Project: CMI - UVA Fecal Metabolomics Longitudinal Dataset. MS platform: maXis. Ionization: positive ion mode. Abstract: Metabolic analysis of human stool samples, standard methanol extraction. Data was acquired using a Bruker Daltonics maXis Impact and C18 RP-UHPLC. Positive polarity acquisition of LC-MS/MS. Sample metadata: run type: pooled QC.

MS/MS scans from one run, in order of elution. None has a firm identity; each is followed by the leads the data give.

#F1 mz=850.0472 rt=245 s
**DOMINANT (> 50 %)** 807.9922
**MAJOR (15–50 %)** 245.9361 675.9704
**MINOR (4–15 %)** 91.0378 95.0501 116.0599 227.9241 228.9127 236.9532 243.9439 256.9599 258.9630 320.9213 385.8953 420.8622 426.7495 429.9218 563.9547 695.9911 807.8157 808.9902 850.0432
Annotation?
Low-mass fragments fit 95.0501 C6H7O+. No formula scored well. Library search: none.

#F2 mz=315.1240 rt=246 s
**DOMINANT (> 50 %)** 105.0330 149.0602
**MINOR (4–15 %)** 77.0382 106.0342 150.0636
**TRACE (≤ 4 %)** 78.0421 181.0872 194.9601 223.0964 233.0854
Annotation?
[M+H]+ of C18H18O5; best candidate, uncertain: Diethylene glycol dibenzoate, O=C(OCCOCCOC(=O)c1ccccc1)c1ccccc1. This scan alone may not settle the call.
Chance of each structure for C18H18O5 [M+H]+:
Diethylene glycol dibenzoate, O=C(OCCOCCOC(=O)c1ccccc1)c1ccccc1: 55%
not listed: 45%
Fragment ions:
77.0382: C6H5+
105.0330: C7H5O+
149.0602: C9H9O2+

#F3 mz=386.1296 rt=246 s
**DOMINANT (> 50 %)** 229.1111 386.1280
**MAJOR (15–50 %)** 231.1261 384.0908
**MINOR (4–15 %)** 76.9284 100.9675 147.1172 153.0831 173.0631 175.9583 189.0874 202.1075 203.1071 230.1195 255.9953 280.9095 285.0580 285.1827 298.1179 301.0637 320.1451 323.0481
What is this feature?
Ion formula probably C18H20N5O3S+. This scan alone may not settle the call.
